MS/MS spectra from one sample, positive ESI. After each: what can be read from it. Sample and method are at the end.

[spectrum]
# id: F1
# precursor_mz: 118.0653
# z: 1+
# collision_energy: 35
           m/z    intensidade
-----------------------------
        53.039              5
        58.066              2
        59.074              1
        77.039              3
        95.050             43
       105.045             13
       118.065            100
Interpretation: Best ion formula, uncertain: C8H8N+. Observed at 1.8 min.

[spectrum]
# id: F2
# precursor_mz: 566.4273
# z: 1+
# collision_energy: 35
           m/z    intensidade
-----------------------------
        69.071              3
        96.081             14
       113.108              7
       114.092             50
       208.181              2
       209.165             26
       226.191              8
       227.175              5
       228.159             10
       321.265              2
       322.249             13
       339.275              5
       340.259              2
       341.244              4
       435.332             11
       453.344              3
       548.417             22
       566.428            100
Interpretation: Tentatively O=C1CCCCCNC(=O)CCCCCNC(=O)CCCCCNC(=O)CCCCCNC(=O)CCCCCN1 (C30H55N5O5, [M+H]+). Observed at 1.8 min.
Peak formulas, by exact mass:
  69.071 C5H9+
  96.081 C6H10N+
  113.108 C6H13N2+
  114.092 C6H12NO+
  209.165 C12H21N2O+
  226.191 C12H24N3O+
  227.175 C12H23N2O2+
  228.159 C12H22NO3+
  339.275 C18H35N4O2+
  341.244 C18H33N2O4+
  453.344 C24H45N4O4+
  548.417 C30H54N5O4+ loss of H2O
  566.428 precursor
Possible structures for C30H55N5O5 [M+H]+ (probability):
  O=C1CCCCCNC(=O)CCCCCNC(=O)CCCCCNC(=O)CCCCCNC(=O)CCCCCN1, p=0.58
  something else, p=0.42

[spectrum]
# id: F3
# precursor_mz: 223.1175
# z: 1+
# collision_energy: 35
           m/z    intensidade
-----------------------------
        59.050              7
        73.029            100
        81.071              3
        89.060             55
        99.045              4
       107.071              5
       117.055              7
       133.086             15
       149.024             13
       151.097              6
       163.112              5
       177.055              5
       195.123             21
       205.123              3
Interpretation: [M+H]+ of C9H18O6, probably 2-[2-[2-(2-hydroxyethoxy)ethoxy]ethoxy]ethyl formate, O=COCCOCCOCCOCCO. Class: Carboxylic acids and derivatives. Observed at 1.9 min.
Peak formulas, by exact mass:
  59.050 C3H7O+
  73.029 C3H5O2+
  89.060 C4H9O2+ from *CCOCCO
  99.045 C5H7O2+
  107.071 C4H11O3+
  117.055 C5H9O3+
  133.086 C6H13O3+ from *CCOCCOCCO
  151.097 C6H15O4+ loss of C3H4O2
  195.123 C8H19O5+ loss of CO
Possible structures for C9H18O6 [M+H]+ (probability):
  2-[2-[2-(2-hydroxyethoxy)ethoxy]ethoxy]ethyl formate, O=COCCOCCOCCOCCO, p=0.74
  something else, p=0.26

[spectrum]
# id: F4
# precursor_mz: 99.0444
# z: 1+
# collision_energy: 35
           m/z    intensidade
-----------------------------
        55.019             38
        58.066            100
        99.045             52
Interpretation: Composition C5H7O2+; not identified further. Possibly formed in the source. The spectrum may be mixed. Observed at 1.9 min.

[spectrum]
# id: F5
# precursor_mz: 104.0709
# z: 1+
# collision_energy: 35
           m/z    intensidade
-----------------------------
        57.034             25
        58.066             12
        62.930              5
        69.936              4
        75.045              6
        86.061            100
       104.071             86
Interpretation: [M+H]+ of C4H9NO2, probably 3-aminoisobutanoic acid, CC(CN)C(=O)O. Observed at 1.9 min.
Peak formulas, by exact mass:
  57.034 C3H5O+ loss of CH5NO
  58.066 C3H8N+ loss of CH2O2
  75.045 C3H7O2+ loss of CH3N
  86.061 C4H8NO+ loss of H2O
  104.071 precursor
Possible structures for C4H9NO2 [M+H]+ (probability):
  3-aminoisobutanoic acid, CC(CN)C(=O)O, p=0.80
  something else, p=0.20

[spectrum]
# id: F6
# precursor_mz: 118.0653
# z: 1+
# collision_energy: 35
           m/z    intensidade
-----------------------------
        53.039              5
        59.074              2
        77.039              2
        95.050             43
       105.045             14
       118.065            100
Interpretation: Best ion formula, uncertain: C8H8N+. Observed at 2.0 min.

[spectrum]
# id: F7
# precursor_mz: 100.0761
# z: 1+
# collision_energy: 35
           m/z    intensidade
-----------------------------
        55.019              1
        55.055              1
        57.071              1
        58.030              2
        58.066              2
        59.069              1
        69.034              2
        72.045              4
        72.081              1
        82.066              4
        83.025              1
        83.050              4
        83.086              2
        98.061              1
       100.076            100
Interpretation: Likely formula C5H9NO ([M+H]+, ion C5H10NO+). Observed at 2.0 min.
Peak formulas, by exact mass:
  55.019 C3H3O+ loss of C2H7N
  55.055 C4H7+ loss of CH3NO
  57.071 C4H9+ loss of HNCO
  58.030 C2H4NO+ loss of C3H6
  58.066 C3H8N+ loss of C2H2O
  69.034 C4H5O+ loss of CH5N
  72.045 C3H6NO+ loss of C2H4
  72.081 C4H10N+ loss of CO
  82.066 C5H8N+ loss of H2O
  83.050 C5H7O+ loss of NH3
  100.076 precursor
Possible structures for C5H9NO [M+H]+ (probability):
  Butyl isocyanate, CCCCN=C=O, p=0.16
  4-ethylazetidin-2-one, CCC1CC(=O)N1, p=0.07
  something else, p=0.77

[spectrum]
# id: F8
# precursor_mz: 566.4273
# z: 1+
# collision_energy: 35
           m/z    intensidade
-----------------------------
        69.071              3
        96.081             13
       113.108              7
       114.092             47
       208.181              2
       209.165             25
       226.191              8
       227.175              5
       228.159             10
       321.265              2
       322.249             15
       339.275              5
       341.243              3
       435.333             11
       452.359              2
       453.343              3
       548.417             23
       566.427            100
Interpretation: Best ion formula, uncertain: C30H56N5O5+. Observed at 2.0 min.
Peak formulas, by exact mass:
  69.071 C5H9+
  96.081 C6H10N+
  113.108 C6H13N2+
  114.092 C6H12NO+
  209.165 C12H21N2O+
  226.191 C12H24N3O+
  227.175 C12H23N2O2+
  228.159 C12H22NO3+
  322.249 C18H32N3O2+
  339.275 C18H35N4O2+
  435.333 C24H43N4O3+
  453.343 C24H45N4O4+
  548.417 C30H54N5O4+ loss of H2O
  566.427 precursor

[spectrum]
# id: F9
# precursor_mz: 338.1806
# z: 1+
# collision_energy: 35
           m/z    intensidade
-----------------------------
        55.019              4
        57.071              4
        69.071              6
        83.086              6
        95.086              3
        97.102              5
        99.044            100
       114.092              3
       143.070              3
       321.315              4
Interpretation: Tentatively C=CC(=O)OCCOCCOCCOCCOCCC(=O)O (C14H24O8, [M+NH4]+). Class: Carboxylic acids and derivatives. Observed at 2.0 min.
Peak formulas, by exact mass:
  69.071 C5H9+
  83.086 C6H11+
  97.102 C7H13+
  99.044 C5H7O2+
Possible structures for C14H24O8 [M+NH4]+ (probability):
  C=CC(=O)OCCOCCOCCOCCOCCC(=O)O, p=0.64
  C=C1C(=O)OCCOCCOCCOCCOCCOC1O (in silico), p=0.03
  something else, p=0.33

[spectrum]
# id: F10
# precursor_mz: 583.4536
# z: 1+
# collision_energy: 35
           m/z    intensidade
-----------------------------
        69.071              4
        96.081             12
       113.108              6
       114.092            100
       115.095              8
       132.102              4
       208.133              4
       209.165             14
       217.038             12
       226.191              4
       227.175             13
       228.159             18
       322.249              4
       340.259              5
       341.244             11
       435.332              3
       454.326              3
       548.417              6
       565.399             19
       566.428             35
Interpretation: Tentatively O=C1CCCCCNC(=O)CCCCCNC(=O)CCCCCNC(=O)CCCCCNC(=O)CCCCCN1 (C30H55N5O5, [M+NH4]+). Observed at 2.1 min.
Peak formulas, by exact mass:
  96.081 C6H10N+
  113.108 C6H13N2+
  114.092 C6H12NO+
  132.102 C6H14NO2+
  208.133 C12H18NO2+
  209.165 C12H21N2O+
  227.175 C12H23N2O2+
  228.159 C12H22NO3+
  341.244 C18H33N2O4+
  548.417 C30H54N5O4+ loss of H2O + NH3
  566.428 C30H56N5O5+ loss of NH3
Possible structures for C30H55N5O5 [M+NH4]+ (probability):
  O=C1CCCCCNC(=O)CCCCCNC(=O)CCCCCNC(=O)CCCCCNC(=O)CCCCCN1, p=0.64
  something else, p=0.36

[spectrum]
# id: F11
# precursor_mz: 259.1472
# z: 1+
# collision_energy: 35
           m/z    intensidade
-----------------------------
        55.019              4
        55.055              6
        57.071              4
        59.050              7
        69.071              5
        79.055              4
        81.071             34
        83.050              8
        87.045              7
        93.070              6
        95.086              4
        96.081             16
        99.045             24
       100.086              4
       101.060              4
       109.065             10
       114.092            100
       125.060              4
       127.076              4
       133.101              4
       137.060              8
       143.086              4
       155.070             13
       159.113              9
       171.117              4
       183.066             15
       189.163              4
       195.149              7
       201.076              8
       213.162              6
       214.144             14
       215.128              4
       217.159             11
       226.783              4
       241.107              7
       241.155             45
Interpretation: By mass alone: 159.113 C7H15N2O2+, 114.092 C6H12NO+, 109.065 C7H9O+, 99.045 C5H7O2+, 96.081 C6H10N+, 93.070 C7H9+, 87.045 C4H7O2+, 83.050 C5H7O+, 81.071 C6H9+. No confident formula. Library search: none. The spectrum may be mixed. Observed at 2.1 min.

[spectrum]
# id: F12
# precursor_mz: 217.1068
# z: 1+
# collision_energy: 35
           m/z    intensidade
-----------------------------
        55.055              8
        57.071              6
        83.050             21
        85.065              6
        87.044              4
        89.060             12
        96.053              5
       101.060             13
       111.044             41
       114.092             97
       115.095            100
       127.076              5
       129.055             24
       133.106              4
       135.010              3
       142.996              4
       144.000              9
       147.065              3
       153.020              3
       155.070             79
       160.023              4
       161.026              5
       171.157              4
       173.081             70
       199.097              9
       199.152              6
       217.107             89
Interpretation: Best ion formula, uncertain: C10H17O5+. The spectrum may be mixed. Observed at 2.1 min.
Peak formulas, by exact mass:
  55.055 C4H7+
  57.071 C4H9+
  83.050 C5H7O+
  85.065 C5H9O+
  89.060 C4H9O2+
  101.060 C5H9O2+
  111.044 C6H7O2+
  127.076 C7H11O2+ loss of C3H6O3
  129.055 C6H9O3+ loss of C4H8O2
  155.070 C8H11O3+ loss of C2H6O2
  173.081 C8H13O4+ loss of C2H4O
  199.097 C10H15O4+ loss of H2O
  217.107 precursor

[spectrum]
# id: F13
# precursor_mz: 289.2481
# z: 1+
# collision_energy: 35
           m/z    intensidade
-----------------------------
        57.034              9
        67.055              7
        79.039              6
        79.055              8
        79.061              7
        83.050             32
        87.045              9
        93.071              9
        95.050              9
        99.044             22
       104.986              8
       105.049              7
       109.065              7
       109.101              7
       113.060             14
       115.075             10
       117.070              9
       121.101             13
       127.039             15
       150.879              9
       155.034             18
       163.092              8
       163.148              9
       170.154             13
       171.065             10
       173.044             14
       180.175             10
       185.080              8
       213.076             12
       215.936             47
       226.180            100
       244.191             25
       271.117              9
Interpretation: Precursor loses C2H7N to 244.191. By mass alone: 170.154 C10H20NO+, 115.075 C6H11O2+, 87.045 C4H7O2+, 83.050 C5H7O+, 79.055 C6H7+, 79.039 C2H7O3+, 67.055 C5H7+, 57.034 C3H5O+. No confident formula. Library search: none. Observed at 2.1 min.

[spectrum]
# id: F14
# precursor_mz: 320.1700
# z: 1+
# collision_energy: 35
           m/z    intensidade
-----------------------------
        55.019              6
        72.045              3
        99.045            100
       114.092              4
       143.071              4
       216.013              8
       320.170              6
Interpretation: [M+NH4]+ of C14H22O7, probably Tetraethylene glycol diacrylate, C=CC(=O)OCCOCCOCCOCCOC(=O)C=C. Observed at 2.1 min.
Peak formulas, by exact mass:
  55.019 C3H3O+
  99.045 C5H7O2+ from *CCOC(=O)C=C
  320.170 precursor
Possible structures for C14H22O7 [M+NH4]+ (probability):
  Tetraethylene glycol diacrylate, C=CC(=O)OCCOCCOCCOCCOC(=O)C=C, p=0.73
  something else, p=0.27

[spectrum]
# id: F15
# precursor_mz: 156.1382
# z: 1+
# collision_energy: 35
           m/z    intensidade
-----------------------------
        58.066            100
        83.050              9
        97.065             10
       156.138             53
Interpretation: [M+H]+ of C9H17NO, probably Triacetonamine, CC1(C)CC(=O)CC(C)(C)N1. Observed at 2.1 min.
Peak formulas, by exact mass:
  58.066 C3H8N+ loss of C6H10O
  83.050 C5H7O+ loss of C4H11N
  97.065 C6H9O+ loss of C3H9N
  156.138 precursor
Possible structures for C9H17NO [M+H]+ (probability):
  Triacetonamine, CC1(C)CC(=O)CC(C)(C)N1, p=0.82
  something else, p=0.18

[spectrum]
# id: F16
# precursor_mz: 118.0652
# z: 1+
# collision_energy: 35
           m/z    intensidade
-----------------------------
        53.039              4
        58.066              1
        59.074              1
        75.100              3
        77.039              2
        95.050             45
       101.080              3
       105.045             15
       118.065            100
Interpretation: Best ion formula, uncertain: C8H8N+. Observed at 2.2 min.

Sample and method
MS platform: Q Exactive
This injection: treatment: 13C7,15N-labelled homarine; material: marine particulate matter on filter; latitude and longitude as deposited: 48.15 N, 123.01 W; dose: 90 nM; method: HILIC positive mode DDA; setting: Puget Sound seawater, 8 m depth, summer; time: 0 hours
Project: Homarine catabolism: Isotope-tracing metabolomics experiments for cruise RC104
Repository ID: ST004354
